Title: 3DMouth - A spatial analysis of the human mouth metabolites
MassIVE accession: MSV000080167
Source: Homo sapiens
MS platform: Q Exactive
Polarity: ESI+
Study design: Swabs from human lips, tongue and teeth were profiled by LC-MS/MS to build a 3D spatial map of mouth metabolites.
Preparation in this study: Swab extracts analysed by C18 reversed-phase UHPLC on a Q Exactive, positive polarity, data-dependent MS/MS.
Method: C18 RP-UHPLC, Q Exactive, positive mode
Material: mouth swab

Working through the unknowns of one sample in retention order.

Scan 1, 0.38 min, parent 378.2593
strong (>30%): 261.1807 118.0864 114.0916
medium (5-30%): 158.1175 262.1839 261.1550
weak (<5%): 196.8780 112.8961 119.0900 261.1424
Tentative formulas, best first: C17H36N3O6+ (57% of fragment height). By mass alone: 118.0864 C5H12NO2+.

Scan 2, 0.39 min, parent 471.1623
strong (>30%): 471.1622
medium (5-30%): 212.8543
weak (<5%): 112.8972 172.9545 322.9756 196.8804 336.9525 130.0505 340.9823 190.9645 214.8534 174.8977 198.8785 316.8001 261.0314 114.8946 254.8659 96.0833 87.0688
Tentative composition C20H32KO10+. This ion alone may not settle the call.

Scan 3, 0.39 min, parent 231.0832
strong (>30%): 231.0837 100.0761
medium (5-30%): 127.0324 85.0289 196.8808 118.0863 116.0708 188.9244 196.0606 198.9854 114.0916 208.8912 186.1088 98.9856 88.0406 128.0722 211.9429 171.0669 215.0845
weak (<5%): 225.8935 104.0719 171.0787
No confident match or formula.

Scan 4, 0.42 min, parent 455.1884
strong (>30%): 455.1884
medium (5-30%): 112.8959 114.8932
Ion formula C20H32NaO10+; adduct and structure open. This ion alone may not settle the call.

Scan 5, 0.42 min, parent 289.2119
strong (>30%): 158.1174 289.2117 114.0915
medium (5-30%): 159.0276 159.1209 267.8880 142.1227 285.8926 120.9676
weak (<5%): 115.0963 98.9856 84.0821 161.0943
Tentative composition C14H29N2O4+.
Peaks: 114.0915 C6H12NO+ | 142.1227 C8H16NO+ | 158.1174 C8H16NO2+ | 289.2117 C14H29N2O4+ precursor

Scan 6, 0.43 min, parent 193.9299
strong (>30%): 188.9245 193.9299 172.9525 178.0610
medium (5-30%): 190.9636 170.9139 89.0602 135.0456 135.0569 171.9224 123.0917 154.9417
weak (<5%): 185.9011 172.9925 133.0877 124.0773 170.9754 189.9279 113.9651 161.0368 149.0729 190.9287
Likely iron adduct ion: FeC3H5NO3Cl+.

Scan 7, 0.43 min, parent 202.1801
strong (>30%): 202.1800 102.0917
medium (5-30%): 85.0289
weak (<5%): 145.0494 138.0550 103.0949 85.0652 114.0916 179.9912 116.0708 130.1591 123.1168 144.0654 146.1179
Tentatively 4-Hydroxy-1-(2-hydroxyethyl)-2,2,6,6-tetramethylpiperidine, CC1(C)CC(O)CC(C)(C)N1CCO (C11H23NO2, [M+H]+).
Candidates for C11H23NO2 [M+H]+, with the chance of each: 4-Hydroxy-1-(2-hydroxyethyl)-2,2,6,6-tetramethylpiperidine, CC1(C)CC(O)CC(C)(C)N1CCO (0.67) | not listed (0.33)
Peaks: 85.0289 C4H5O2+ | 85.0652 C5H9O+ | 102.0917 C5H12NO+ | 114.0916 C6H12NO+ (C5H12O lost) | 116.0708 C5H10NO2+ (C6H14 lost) | 123.1168 C9H15+ (C2H9NO2 lost) | 130.1591 C8H20N+ (C3H4O2 lost) | 202.1800 C11H24NO2+ precursor

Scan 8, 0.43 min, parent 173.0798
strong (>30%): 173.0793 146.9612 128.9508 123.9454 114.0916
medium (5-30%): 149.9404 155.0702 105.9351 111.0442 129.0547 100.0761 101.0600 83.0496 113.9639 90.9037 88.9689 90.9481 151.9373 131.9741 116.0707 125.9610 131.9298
By mass alone: 116.0707 C5H10NO2+.

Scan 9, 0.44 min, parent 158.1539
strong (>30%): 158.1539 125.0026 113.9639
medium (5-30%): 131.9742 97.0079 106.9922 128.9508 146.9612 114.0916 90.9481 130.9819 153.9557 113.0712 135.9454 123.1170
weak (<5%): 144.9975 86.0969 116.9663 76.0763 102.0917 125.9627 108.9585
Tentative composition C9H20NO+. A better scan would help confirm this. Some main peaks are unassigned, so the spectrum may be mixed.

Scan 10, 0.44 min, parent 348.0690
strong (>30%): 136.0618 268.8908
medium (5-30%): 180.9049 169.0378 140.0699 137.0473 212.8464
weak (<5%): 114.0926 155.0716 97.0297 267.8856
[M+H]+ of C10H14N5O7P; a weak lead is adenosine 5'-monophosphate, Nc1ncnc2c1ncn2C1OC(COP(=O)(O)O)C(O)C1O or something close to it.
Candidates for C10H14N5O7P [M+H]+, with the chance of each: adenosine 5'-monophosphate, Nc1ncnc2c1ncn2C1OC(COP(=O)(O)O)C(O)C1O (0.31) | 2'-Adenylic acid, Nc1ncnc2c1ncn2C1OC(CO)C(O)C1OP(=O)(O)O (0.09) | Alpha-adenosine monophosphate, Nc1ncnc2ncn(C3OC(COP(=O)(O)O)C(O)C3O)c12 (0.04) | 3'-AMP, Nc1ncnc2c1ncn2C1OC(CO)C(OP(=O)(O)O)C1O (0.03) | not listed (0.53)
Peaks: 169.0378 C3H10N2O4P+

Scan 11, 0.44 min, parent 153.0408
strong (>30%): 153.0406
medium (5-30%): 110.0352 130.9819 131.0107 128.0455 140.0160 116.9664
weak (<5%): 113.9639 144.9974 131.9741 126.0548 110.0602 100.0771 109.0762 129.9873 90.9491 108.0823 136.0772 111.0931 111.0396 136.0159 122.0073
C5H5N4O2+; most likely C5H4N4O2 as [M+H]+. No structure assigned.

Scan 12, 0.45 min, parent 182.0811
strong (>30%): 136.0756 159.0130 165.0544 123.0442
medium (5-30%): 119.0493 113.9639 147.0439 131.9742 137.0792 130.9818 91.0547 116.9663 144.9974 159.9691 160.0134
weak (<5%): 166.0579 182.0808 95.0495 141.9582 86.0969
[M+H]+ of C9H11NO3, probably Tyrosine, NC(Cc1ccc(O)cc1)C(=O)O. Class: Carboxylic acids and derivatives.
Candidates for C9H11NO3 [M+H]+, with the chance of each: Tyrosine, NC(Cc1ccc(O)cc1)C(=O)O (0.85) | not listed (0.15)
Peaks: 91.0547 C7H7+ benzyl/tropylium | 119.0493 C8H7O+ (CH5NO2 lost) | 123.0442 C7H7O2+ (C2H5NO lost) | 136.0756 C8H10NO+ tyrosine immonium | 147.0439 C9H7O2+ (H2O + NH3 lost) | 165.0544 C9H9O3+ (NH3 lost) | 182.0808 C9H12NO3+ precursor

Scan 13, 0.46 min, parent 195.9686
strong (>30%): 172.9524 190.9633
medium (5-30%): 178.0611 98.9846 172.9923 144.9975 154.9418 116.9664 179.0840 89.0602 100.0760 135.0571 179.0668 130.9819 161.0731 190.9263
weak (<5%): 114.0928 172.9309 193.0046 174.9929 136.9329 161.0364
Reads as inorganic or metal-containing ion. A better scan would help confirm this.

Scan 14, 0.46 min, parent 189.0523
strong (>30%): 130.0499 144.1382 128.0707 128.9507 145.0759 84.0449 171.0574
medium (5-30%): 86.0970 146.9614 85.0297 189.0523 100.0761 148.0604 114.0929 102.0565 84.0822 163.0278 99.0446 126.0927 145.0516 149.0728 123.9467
By mass alone: 130.0499 C5H8NO3+, 85.0297 C4H5O2+, 84.0449 C4H6NO+.

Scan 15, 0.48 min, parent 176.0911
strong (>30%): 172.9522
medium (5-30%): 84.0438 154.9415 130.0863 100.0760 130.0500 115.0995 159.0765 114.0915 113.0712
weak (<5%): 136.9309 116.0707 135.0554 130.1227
Ion formula C7H14NO4+; adduct and structure open. Some main peaks are unassigned, so the spectrum may be mixed.

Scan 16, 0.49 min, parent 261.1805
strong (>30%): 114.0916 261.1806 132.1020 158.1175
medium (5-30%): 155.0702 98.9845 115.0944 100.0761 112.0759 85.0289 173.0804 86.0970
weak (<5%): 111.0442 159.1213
Tentative composition C12H25N2O4+.
Peaks: 85.0289 C4H5O2+ | 86.0970 C5H12N+ | 100.0761 C5H10NO+ | 112.0759 C6H10NO+ | 114.0916 C6H12NO+ | 132.1020 C6H14NO2+ | 158.1175 C8H16NO2+ | 173.0804 C8H13O4+ (C4H12N2 lost) | 261.1806 C12H25N2O4+ precursor

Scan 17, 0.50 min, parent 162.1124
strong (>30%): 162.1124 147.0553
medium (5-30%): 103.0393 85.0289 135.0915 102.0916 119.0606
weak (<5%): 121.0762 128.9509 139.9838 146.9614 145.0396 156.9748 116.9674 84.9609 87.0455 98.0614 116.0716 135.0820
Ion formula C7H16NO3+; adduct and structure open.

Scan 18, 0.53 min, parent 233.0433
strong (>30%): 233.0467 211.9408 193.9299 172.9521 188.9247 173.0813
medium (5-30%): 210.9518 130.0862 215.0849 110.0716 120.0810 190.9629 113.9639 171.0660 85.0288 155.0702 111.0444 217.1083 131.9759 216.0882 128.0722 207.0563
Reads as inorganic or metal-containing ion. A better scan would help confirm this.

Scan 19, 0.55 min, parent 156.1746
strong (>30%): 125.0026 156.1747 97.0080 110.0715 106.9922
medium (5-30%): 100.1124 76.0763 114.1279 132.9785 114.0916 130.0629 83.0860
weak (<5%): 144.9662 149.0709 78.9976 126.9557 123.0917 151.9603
Ion formula C10H22N+; adduct and structure open. Some main peaks are unassigned, so the spectrum may be mixed.

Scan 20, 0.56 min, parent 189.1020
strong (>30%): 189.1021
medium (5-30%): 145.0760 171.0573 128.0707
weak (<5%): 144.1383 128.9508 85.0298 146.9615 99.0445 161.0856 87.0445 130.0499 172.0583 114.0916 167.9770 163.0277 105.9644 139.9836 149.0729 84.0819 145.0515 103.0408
C11H13N2O+; most likely C11H12N2O as [M+H]+. No structure assigned.

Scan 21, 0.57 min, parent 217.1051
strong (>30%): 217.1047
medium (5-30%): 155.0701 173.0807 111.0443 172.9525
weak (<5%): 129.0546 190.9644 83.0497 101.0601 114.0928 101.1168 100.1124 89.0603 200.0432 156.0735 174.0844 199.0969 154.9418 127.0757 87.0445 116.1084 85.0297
Tentative composition C9H14N4NaO+. A better scan would help confirm this.

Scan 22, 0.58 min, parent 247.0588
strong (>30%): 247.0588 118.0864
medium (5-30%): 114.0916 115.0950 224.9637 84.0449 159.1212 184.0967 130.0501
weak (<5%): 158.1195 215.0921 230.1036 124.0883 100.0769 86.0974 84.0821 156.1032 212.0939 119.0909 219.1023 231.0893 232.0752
By mass alone: 130.0501 C5H8NO3+, 118.0864 C5H12NO2+, 100.0769 C5H10NO+, 86.0974 C5H12N+, 84.0449 C4H6NO+.
